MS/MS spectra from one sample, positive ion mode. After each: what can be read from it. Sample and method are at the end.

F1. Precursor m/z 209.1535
# VS, above 50% of base peak
123.080,149.060,151.112 [C10H15O+ (loss of C3H6O)]
# S, 15-50%
69.034 [C4H5O+],71.049 [C4H7O+],81.070 [C6H9+],93.070 [C7H9+],95.049 [C6H7O+],95.085 [C7H11+],99.044 [C5H7O2+],99.080 [C6H11O+],106.041 [C7H6O+•],107.085 [C8H11+],109.065 [C7H9O+],121.065 [C8H9O+ (loss of C5H12O)],121.101,123.117 [C9H15+ (loss of C4H6O2)],125.060 [C7H9O2+ (loss of C6H12)],125.096,133.101 [C10H13+ (loss of C3H8O2)],135.080,149.096 [C10H13O+ (loss of C3H8O)],150.100,153.091 [C9H13O2+ (loss of C4H8)],173.132 [C13H17+ (loss of 2 H2O)],177.054,191.143 [C13H19O+ (loss of H2O)],209.154 [C13H21O2+ (precursor)]
What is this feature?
Likely formula C13H20O2 ([M+H]+, ion C13H21O2+). (p = 0.78). Elutes at 2.1 min.
Structure candidates for C13H20O2 [M+H]+, most likely first: CC(=O)C=CC12OC1(C)CCCC2(C)C (12%); 3,5,5-trimethyl-4-(3-oxobutyl)cyclohex-2-en-1-one, CC(=O)CCC1C(C)=CC(=O)CC1(C)C (9%); something else (79%)

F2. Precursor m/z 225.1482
# VS, above 50% of base peak
99.044 [C5H7O2+],123.080,125.096,149.096 [C10H13O+ (loss of C3H8O2)],150.091,189.091,207.138 [C13H19O2+ (loss of H2O)]
# S, 15-50%
71.049 [C4H7O+],93.070 [C7H9+],95.049 [C6H7O+],95.085 [C7H11+],97.065 [C6H9O+],105.070 [C8H9+],107.085 [C8H11+],109.065 [C7H9O+],111.080 [C7H11O+],119.085 [C9H11+],121.101,137.096 [C9H13O+ (loss of C4H8O2)],147.117 [C11H15+ (loss of C2H6O3)],161.096 [C11H13O+ (loss of C2H8O2)],161.132 [C12H17+ (loss of CH2O2 + H2O)],165.127 [C11H17O+ (loss of C2H4O2)],167.107 [C10H15O2+ (loss of C3H6O)],168.101,179.107 [C11H15O2+ (loss of C2H6O)],189.127 [C13H17O+ (loss of 2 H2O)],207.102
Annotation?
Likely formula C13H20O3 ([M+H]+, ion C13H21O3+). (p = 0.88). Elutes at 2.1 min.

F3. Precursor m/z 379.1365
# VS, above 50% of base peak
181.050 [C9H9O4+],207.065 [C11H11O4+]
# S, 15-50%
163.075 [C10H11O2+],167.070 [C9H11O3+],179.070 [C10H11O3+],193.086 [C11H13O3+]
# M, 4-15%
81.070 [C6H9+],85.065 [C5H9O+],93.070 [C7H9+],95.049 [C6H7O+],95.085 [C7H11+],97.065 [C6H9O+],99.044 [C5H7O2+],107.085 [C8H11+],109.065 [C7H9O+],121.065 [C8H9O+],123.080,125.096,127.075 [C7H11O2+],137.060 [C8H9O2+],151.075 [C9H11O2+],153.091 [C9H13O2+],181.085 [C10H13O3+],182.053,189.091 [C12H13O2+],208.069,301.106 [C17H17O5+ (loss of C2H6O3)],333.133 [C18H21O6+ (loss of CH2O2)]
Which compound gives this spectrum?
Best ion formula, uncertain: C19H23O8+. (p = 0.69). Elutes at 2.1 min.

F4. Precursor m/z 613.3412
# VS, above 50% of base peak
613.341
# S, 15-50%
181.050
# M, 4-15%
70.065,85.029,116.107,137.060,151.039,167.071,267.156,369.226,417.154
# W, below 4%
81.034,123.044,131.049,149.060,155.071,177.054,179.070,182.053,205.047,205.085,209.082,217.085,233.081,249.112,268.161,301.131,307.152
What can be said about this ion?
Small ions: 155.071 C8H11O3+, 85.029 C4H5O2+, 81.034 C5H5O+, 70.065 C4H8N+. Commonly read as 70.065 (proline immonium), though other structures fit. No confident formula. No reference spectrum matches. Elutes at 2.1 min.

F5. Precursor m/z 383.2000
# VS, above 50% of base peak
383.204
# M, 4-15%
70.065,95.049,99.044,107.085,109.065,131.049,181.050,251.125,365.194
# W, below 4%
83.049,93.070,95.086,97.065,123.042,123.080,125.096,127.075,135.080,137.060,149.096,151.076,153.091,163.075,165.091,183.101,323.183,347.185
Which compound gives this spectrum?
Small ions: 107.085 C8H11+, 95.086 C7H11+, 93.070 C7H9+, 70.065 C4H8N+. Commonly read as 70.065 (proline immonium), though other structures fit. No confident formula. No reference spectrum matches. Elutes at 2.1 min.

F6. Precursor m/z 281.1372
# VS, above 50% of base peak
97.101 [C7H13+],125.096,189.112 [C9H17O4+ (loss of C6H4O)],227.128 [C12H19O4+ (loss of C3H2O)],245.137
# S, 15-50%
83.086 [C6H11+],99.044 [C5H7O2+],107.085 [C8H11+],127.112 [C8H15O+],135.080,171.102 [C9H15O3+],228.131,281.136 [C15H21O5+ (precursor)]
# M, 4-15%
55.055 [C4H7+],67.055 [C5H7+],71.049 [C4H7O+],81.070 [C6H9+],93.070 [C7H9+],95.049 [C6H7O+],109.065 [C7H9O+],126.055,126.099,153.091 [C9H13O2+],165.091 [C10H13O2+],177.091 [C11H13O2+],246.140,263.127 [C15H19O4+ (loss of H2O)],263.164
Identity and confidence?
Likely formula C15H20O5 ([M+H]+, ion C15H21O5+). (p = 0.74). Elutes at 2.1 min.
Structure candidates for C15H20O5 [M+H]+, most likely first: Phaseic acid, CC(C=CC1(O)C2(C)COC1(C)CC(=O)C2)=CC(=O)O (17%); something else (83%)

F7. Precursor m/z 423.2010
# VS, above 50% of base peak
167.070 [C9H11O3+]
# S, 15-50%
163.075 [C10H11O2+],193.086 [C11H13O3+]
# M, 4-15%
107.049 [C7H7O+],131.049 [C9H7O+],133.065 [C9H9O+],151.075 [C9H11O2+],161.060 [C10H9O2+],168.074,181.086 [C10H13O3+]
# W, below 4%
105.070,137.060,145.065,179.070,187.075,194.089,201.091,233.117
Annotation?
[M+H]+ of C22H30O8; best candidate, uncertain: 5,5'-Dimethoxysecoisolariciresinol, COc1cc(CC(CO)C(CO)Cc2cc(OC)c(O)c(OC)c2)cc(OC)c1O. Class: Dibenzylbutane lignans. (p = 0.56). Elutes at 2.1 min.
Structure candidates for C22H30O8 [M+H]+, most likely first: 5,5'-Dimethoxysecoisolariciresinol, COc1cc(CC(CO)C(CO)Cc2cc(OC)c(O)c(OC)c2)cc(OC)c1O (56%); COc1cc(CC(O)C(O)CC(O)CCc2cc(OC)c(O)c(OC)c2)ccc1O (4%); something else (40%)

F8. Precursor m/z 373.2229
# VS, above 50% of base peak
109.101 [C8H13+],135.117 [C10H15+],175.148 [C13H19+],193.159 [C13H21O+]
# S, 15-50%
95.086 [C7H11+],99.044 [C5H7O2+],107.086 [C8H11+],109.065 [C7H9O+],119.086 [C9H11+],121.101,123.080,133.101 [C10H13+],134.105,137.060 [C8H9O2+],137.096 [C9H13O+],165.055 [C9H9O3+],210.157,211.170 [C13H23O2+]
# M, 4-15%
81.070 [C6H9+],83.049 [C5H7O+],85.028 [C4H5O2+],95.049 [C6H7O+],136.120,138.099,149.133 [C11H17+],192.147,194.162,209.154 [C13H21O2+]
Which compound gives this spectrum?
Likely formula C19H32O7 ([M+H]+, ion C19H33O7+). Class: Fatty Acyls. (p = 0.94). Elutes at 2.1 min.
Structure candidates for C19H32O7 [M+H]+, most likely first: CC1=CC(=O)CC(C)(C)C1CCC(C)OC1OC(CO)C(O)C(O)C1O (12%); something else (88%)

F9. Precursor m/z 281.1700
# VS, above 50% of base peak
97.101 [C7H13+],125.096,189.112 [C9H17O4+ (loss of C5H9Na)],227.128,245.138
# S, 15-50%
83.086 [C6H11+],107.085 [C8H11+],171.101 [C9H15O3+],228.131
# M, 4-15%
55.055 [C4H7+],67.054 [C5H7+],69.034 [C4H5O+],79.054 [C6H7+],81.070 [C6H9+],93.070 [C7H9+],98.104,126.099,127.112 [C8H15O+],135.080,143.107 [C8H15O2+],153.091 [C9H13O2+],190.115,246.141
# W, below 4%
57.034,99.044,109.101,177.091,245.071
What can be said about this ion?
Best ion formula, uncertain: C14H26NaO4+. The call may need more than this one scan. (p = 0.53). Elutes at 2.2 min.

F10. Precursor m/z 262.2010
# VS, above 50% of base peak
97.101 [C7H13+],125.096,189.112 [C9H17O4+ (loss of C4H11N)],227.128
# S, 15-50%
83.086 [C6H11+],107.085 [C8H11+],171.101,245.138
# M, 4-15%
55.055 [C4H7+],67.054 [C5H7+],69.034 [C4H5O+],79.054 [C6H7+],81.070 [C6H9+],85.065 [C5H9O+],93.070 [C7H9+],109.101 [C8H13+],127.112 [C8H15O+],135.080,143.107 [C8H15O2+],151.112 [C10H15O+],153.091,209.154 [C13H21O2+ (loss of 2 H2O + NH3)],227.161
# W, below 4%
57.034,69.070,99.044,123.080,191.143
Which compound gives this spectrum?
Best ion formula, uncertain: C13H28NO4+. (p = 0.55). Elutes at 2.2 min.

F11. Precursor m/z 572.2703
# VS, above 50% of base peak
167.070 [C9H11O3+]
# S, 15-50%
163.075 [C10H11O2+],193.086 [C11H13O3+]
# M, 4-15%
131.049 [C9H7O+],161.060 [C10H9O2+],168.074,179.070 [C10H11O3+],181.086 [C10H13O3+],355.154,387.180,405.191 [C22H29O7+]
# W, below 4%
107.049,133.065,137.060,151.075,177.091,181.050,187.075,194.089,201.091,219.102,233.117,237.112,323.128,356.158,406.194
Best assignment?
[M+NH4]+ of C27H38O12; a weak lead is Ssioriside, COc1cc(CC(CO)C(COC2OCC(O)C(O)C2O)Cc2cc(OC)c(O)c(OC)c2)cc(OC)c1O or something close to it. Class: Lignan glycosides. (p = 0.69). Elutes at 2.2 min.
Structure candidates for C27H38O12 [M+NH4]+, most likely first: Ssioriside, COc1cc(CC(CO)C(COC2OCC(O)C(O)C2O)Cc2cc(OC)c(O)c(OC)c2)cc(OC)c1O (69%); something else (31%)

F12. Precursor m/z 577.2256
# VS, above 50% of base peak
151.039 [C8H7O3+],577.226 [C27H38NaO12+ (precursor)]
# S, 15-50%
123.044 [C7H7O2+],181.050 [C9H9O4+],293.138,316.060
# M, 4-15%
89.060 [C4H9O2+],147.044 [C9H7O2+],163.039 [C9H7O3+],167.070 [C9H11O3+],169.050 [C8H9O4+],242.023,245.137,247.132 [C15H19O3+],259.046 [C10H11O8+],260.045,261.042,267.156 [C13H24NaO4+],275.128 [C16H19O4+],286.049,303.086,304.059 [C15H12O7+•],315.072 [C13H15O9+]
# W, below 4%
139.039 [C7H7O3+],152.042,153.055 [C8H9O3+],285.077 [C16H13O5+],301.093 [C13H17O8+]
Which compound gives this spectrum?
Likely formula C27H38O12 ([M+Na]+, ion C27H38NaO12+). A better scan would help confirm this. (p = 0.92). Elutes at 2.2 min.
Structure candidates for C27H38O12 [M+Na]+, most likely first: Ssioriside, COc1cc(CC(CO)C(COC2OCC(O)C(O)C2O)Cc2cc(OC)c(O)c(OC)c2)cc(OC)c1O (34%); something else (66%)

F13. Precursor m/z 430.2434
# VS, above 50% of base peak
216.123 [C10H18NO4+]
# S, 15-50%
123.117 [C9H15+],159.065 [C7H11O4+ (piece *CCOC(=O)CCC(=O)OC)],430.243 [C21H36NO8+ (precursor)]
# M, 4-15%
81.070 [C6H9+],84.081 [C5H10N+ tetrahydropyridinium (piperidine type)],95.049 [C6H7O+],99.044 [C5H7O2+],102.091 [C5H12NO+],109.065 [C7H9O+],115.039 [C5H7O3+ (piece *C(=O)CCC(=O)OC)],217.126
# W, below 4%
71.049,83.049,93.070,95.086,97.065,107.086,123.080,124.120,125.096,127.112,153.091,155.107,176.092,185.081,209.117,242.138
Which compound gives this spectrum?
[M+H]+ of C21H35NO8, probably COC(=O)CCC(=O)OCCN1C(C)(C)CC(OC(=O)CCC(=O)OC)CC1(C)C. (p = 0.75). Elutes at 2.2 min.
Structure candidates for C21H35NO8 [M+H]+, most likely first: COC(=O)CCC(=O)OCCN1C(C)(C)CC(OC(=O)CCC(=O)OC)CC1(C)C (75%); something else (25%)

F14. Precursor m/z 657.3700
# VS, above 50% of base peak
181.050 [C9H9O4+]
# S, 15-50%
182.053
# M, 4-15%
85.028 [C4H5O2+],89.060 [C4H9O2+ (piece *CCOCCO)],137.060 [C8H9O2+],151.039 [C8H7O3+],151.075 [C9H11O2+],155.070 [C8H11O3+],177.055 [C10H9O3+],199.060 [C9H11O5+],303.086 [C16H15O6+],331.152,657.363 [C28H58NaO15+ (precursor)]
# W, below 4%
71.049,81.034,97.028,123.044,137.096,140.047,149.060,163.075,167.070,205.047,205.086,267.157,301.096,343.101,447.346
Annotation?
[M+Na]+ of C28H58O15, probably HO-PEG14-OH, OCCOCCOCCOCCOCCOCCOCCOCCOCCOCCOCCOCCOCCOCCO. A better scan would help confirm this. (p = 0.70). Elutes at 2.2 min.
Structure candidates for C28H58O15 [M+Na]+, most likely first: HO-PEG14-OH, OCCOCCOCCOCCOCCOCCOCCOCCOCCOCCOCCOCCOCCOCCO (70%); something else (30%)

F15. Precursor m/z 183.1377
# VS, above 50% of base peak
95.085 [C7H11+ (loss of C4H8O2)],123.117 [C9H15+ (loss of C2H4O2)]
# S, 15-50%
71.049 [C4H7O+],81.070 [C6H9+],89.060,123.080,125.096,141.127 [C9H17O+ (loss of C2H2O)]
# M, 4-15%
67.054 [C5H7+],93.070 [C7H9+ (loss of C4H10O2)],95.049 [C6H7O+ (loss of C5H12O)],96.089,97.065 [C6H9O+ (loss of C5H10O)],99.044 [C5H7O2+ (loss of C6H12)],107.085 [C8H11+ (loss of C3H8O2)],109.101 [C8H13+ (loss of C3H6O2)],119.085 [C9H11+ (loss of C2H8O2)],121.101,123.044,124.084,124.120,125.060 [C7H9O2+ (loss of C4H10)],137.096 [C9H13O+ (loss of C2H6O)],142.131,147.080,165.091,165.127 [C11H17O+ (loss of H2O)],183.138 [C11H19O2+ (precursor)]
What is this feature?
Likely formula C11H18O2 ([M+H]+, ion C11H19O2+). (p = 0.82). Elutes at 2.2 min.
Structure candidates for C11H18O2 [M+H]+, most likely first: 6-(3-hexenyl)tetrahydro-2H-pyran-2-one, CCC=CCCC1CCCC(=O)O1 (11%); something else (89%)

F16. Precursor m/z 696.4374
# VS, above 50% of base peak
89.060 [C4H9O2+ (piece *CCOCCO)],133.086 [C6H13O3+ (piece *CCOCCOCCO)]
# S, 15-50%
87.044 [C4H7O2+]
# M, 4-15%
131.070 [C6H11O3+],177.112 [C8H17O4+ (piece *CCOCCOCCOCCO)]
# W, below 4%
90.063,107.070,117.091,134.089,175.097,353.192,447.347
Which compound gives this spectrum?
[M+NH4]+ of C30H62O16, probably HO-PEG15-OH, OCCOCCOCCOCCOCCOCCOCCOCCOCCOCCOCCOCCOCCOCCOCCO. Class: Organooxygen compounds. (p = 0.89). Elutes at 2.2 min.
Structure candidates for C30H62O16 [M+NH4]+, most likely first: HO-PEG15-OH, OCCOCCOCCOCCOCCOCCOCCOCCOCCOCCOCCOCCOCCOCCOCCO (89%); something else (11%)

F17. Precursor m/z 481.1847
# VS, above 50% of base peak
107.049 [C7H7O+],137.060 [C8H9O2+]
# S, 15-50%
108.052
# M, 4-15%
133.065 [C9H9O+],134.068,138.063,147.080 [C10H11O+],149.060 [C9H9O2+],161.060 [C10H9O2+],167.070 [C9H11O3+],181.050 [C9H9O4+],187.112 [C13H15O+],188.115,265.086 [C17H13O3+],285.111 [C17H17O4+],297.111 [C18H17O4+],447.346
# W, below 4%
70.065,81.070,85.028,95.049,97.065,109.065,121.065,123.080,139.075,161.096,282.157
Best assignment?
Best ion formula, uncertain: C27H29O8+. (p = 0.51). Elutes at 2.2 min.

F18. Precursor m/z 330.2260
# VS, above 50% of base peak
209.117,267.159 [C15H23O4+ (loss of C2H9NO)]
# S, 15-50%
99.044 [C5H7O2+],123.080,151.075 [C9H11O2+],167.107 [C10H15O2+],249.148 [C15H21O3+ (loss of C2H11NO2)],268.162
# M, 4-15%
71.049 [C4H7O+],81.070 [C6H9+],93.070 [C7H9+],95.049 [C6H7O+],95.086 [C7H11+],97.065 [C6H9O+],107.086 [C8H11+],109.065 [C7H9O+],109.101 [C8H13+],111.080 [C7H11O+],121.101,125.060 [C7H9O2+],125.096,137.060 [C8H9O2+],147.117 [C11H15+],149.096 [C10H13O+],167.143 [C11H19O+],191.107,239.128,330.228 [C17H32NO5+ (precursor)]
Identity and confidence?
Likely formula C17H28O5 ([M+NH4]+, ion C17H32NO5+). (p = 0.85). Elutes at 2.2 min.
Structure candidates for C17H28O5 [M+NH4]+, most likely first: Arteether, CCOC1OC2OC3(C)CCC4C(C)CCC(C1C)C24OO3 (23%); something else (77%)

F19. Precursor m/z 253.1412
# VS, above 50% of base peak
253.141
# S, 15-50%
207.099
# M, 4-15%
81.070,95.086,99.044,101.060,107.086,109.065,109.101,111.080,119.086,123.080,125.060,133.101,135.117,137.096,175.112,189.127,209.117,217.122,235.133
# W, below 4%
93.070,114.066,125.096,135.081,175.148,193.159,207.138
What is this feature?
Neutral losses: C2H6O to 207.099. Small ions: 109.101 C8H13+, 95.086 C7H11+, 81.070 C6H9+. No confident formula. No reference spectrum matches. Elutes at 2.2 min.

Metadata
Source: Homo sapiens
Acquired on: Q Exactive
Method: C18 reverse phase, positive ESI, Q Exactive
Time: day 4
Material: oral cavity swab
Extract: ethanol-water (9:1)
Keywords: SEED, untargeted metabolomics, fecal
Accession: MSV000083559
